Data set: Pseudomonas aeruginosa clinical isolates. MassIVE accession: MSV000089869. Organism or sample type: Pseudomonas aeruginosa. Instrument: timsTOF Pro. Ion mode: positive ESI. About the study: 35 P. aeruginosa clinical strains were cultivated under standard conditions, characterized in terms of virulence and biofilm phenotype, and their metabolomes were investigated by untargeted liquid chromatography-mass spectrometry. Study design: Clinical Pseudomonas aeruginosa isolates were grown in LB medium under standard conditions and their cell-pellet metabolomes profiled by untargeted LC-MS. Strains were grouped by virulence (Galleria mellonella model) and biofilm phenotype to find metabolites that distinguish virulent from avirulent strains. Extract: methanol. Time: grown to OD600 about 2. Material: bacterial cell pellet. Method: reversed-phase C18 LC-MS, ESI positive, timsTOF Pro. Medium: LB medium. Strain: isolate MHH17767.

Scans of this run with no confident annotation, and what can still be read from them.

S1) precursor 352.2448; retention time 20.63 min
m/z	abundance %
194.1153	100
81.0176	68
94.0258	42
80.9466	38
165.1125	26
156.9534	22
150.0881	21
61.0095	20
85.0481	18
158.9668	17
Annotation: Likely formula C18H35NO4 ([M+Na]+, ion C18H35NNaO4+). A better scan would help confirm this. Confidence 0.71.
Structure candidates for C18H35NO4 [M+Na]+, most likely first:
- CCCCCCCCC1OOC(CCCCCCCC(N)=O)O1 (in silico) 0.11
- not listed 0.89
Fragment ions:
- m/z 81.0176 CH5O4+
- m/z 94.0258 C3H5NNaO+
- m/z 150.0881 C7H13NNaO+
- m/z 165.1125 C7H17O4+
- m/z 194.1153 C9H17NNaO2+

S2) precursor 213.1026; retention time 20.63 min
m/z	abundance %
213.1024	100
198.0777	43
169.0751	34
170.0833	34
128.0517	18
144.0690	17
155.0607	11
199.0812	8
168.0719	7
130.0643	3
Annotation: Composition C13H13N2O+; not identified further. A better scan would help confirm this.

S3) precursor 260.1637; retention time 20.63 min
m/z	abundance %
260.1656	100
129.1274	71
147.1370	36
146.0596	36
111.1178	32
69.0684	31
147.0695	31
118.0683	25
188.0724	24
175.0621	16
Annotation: [M+H]+ of C16H21NO2; best candidate, uncertain: 2-heptyl-3-hydroxy-4(1H)-Quinolone, CCCCCCCc1nc2ccccc2c(O)c1O. A better scan would help confirm this. Confidence 0.62.
Structure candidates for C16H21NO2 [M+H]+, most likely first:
- 2-heptyl-3-hydroxy-4(1H)-Quinolone, CCCCCCCc1nc2ccccc2c(O)c1O 0.62
- not listed 0.38
Fragment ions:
- m/z 111.1178 C8H15+
- m/z 129.1274 C8H17O+
- m/z 146.0596 C9H8NO+
- m/z 175.0621 C10H9NO2+•
- m/z 260.1656 C16H22NO2+ (precursor)

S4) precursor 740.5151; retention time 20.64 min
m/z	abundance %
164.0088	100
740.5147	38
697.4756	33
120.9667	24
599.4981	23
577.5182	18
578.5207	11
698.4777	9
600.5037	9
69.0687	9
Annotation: Neutral losses: C2H8NO4P to 599.4981. No formula scored well. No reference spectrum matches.

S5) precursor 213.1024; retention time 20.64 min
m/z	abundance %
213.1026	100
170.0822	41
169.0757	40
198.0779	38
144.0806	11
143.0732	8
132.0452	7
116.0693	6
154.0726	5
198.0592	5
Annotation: [M+H]+ of C13H12N2O, probably Harmine, COc1ccc2c(c1)[nH]c1c(C)nccc12. Class: Harmala alkaloids. Confidence 0.84.
Structure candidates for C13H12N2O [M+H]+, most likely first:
- Harmine, COc1ccc2c(c1)[nH]c1c(C)nccc12 0.84
- not listed 0.16
Fragment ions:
- m/z 132.0452 C8H6NO+ (loss of C5H7N)
- m/z 143.0732 C10H9N+•
- m/z 144.0806 C10H10N+ (loss of C3H3NO)
- m/z 169.0757 C11H9N2+ (loss of C2H4O)
- m/z 198.0779 C12H10N2O+•
- m/z 213.1026 C13H13N2O+ (precursor)

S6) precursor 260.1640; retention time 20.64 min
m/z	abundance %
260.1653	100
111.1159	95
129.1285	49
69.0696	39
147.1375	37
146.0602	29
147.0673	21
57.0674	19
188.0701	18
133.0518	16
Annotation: Composition C16H22NO2+; not identified further. A better scan would help confirm this.

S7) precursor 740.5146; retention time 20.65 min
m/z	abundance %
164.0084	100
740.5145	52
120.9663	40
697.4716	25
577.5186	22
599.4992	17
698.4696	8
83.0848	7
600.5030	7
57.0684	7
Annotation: Neutral losses: C2H8NO4P to 599.4992. Fragments with one fitting formula: 83.0848 C6H11+. No formula scored well. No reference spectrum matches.

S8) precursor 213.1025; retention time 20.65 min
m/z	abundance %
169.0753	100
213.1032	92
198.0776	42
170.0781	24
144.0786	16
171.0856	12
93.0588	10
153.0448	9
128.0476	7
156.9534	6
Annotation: Composition C13H13N2O+; not identified further. A better scan would help confirm this.

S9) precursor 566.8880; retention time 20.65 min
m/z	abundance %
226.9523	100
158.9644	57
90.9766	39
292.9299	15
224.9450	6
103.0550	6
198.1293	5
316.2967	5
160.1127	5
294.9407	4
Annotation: Likely inorganic or metal-containing ion. Confidence 0.80.

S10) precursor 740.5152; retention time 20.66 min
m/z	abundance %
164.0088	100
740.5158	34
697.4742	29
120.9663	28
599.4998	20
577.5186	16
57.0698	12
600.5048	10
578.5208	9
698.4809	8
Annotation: Neutral losses: C2H8NO4P to 599.4998. Fragments with one fitting formula: 57.0698 C4H9+. No formula scored well. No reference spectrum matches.

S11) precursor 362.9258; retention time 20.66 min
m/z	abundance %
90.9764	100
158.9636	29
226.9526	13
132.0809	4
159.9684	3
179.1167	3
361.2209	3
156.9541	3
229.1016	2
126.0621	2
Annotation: Likely inorganic or metal-containing ion. Confidence 0.80.

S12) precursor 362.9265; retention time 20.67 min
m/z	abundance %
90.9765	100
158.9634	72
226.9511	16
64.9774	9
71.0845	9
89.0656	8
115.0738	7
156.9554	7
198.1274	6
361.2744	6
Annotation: Reads as salt cluster ion (C5H5O10Na6+). Confidence 0.94.

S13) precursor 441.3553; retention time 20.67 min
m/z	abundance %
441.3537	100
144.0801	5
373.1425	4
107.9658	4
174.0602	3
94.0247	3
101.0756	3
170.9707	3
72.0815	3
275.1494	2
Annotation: Best ion formula, uncertain: C24H50NaO5+. Another ion of the same compound would help confirm this.

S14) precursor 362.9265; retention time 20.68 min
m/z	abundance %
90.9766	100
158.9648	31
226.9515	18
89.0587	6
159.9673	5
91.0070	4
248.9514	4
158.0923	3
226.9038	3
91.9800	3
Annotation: Reads as salt cluster ion (C5H5O10Na6+). Confidence 0.94.

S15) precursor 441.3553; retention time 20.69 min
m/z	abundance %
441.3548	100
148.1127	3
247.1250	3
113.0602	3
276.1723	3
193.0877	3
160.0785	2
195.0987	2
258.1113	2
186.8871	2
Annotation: Best ion formula, uncertain: C24H50NaO5+. Another ion of the same compound would help confirm this.
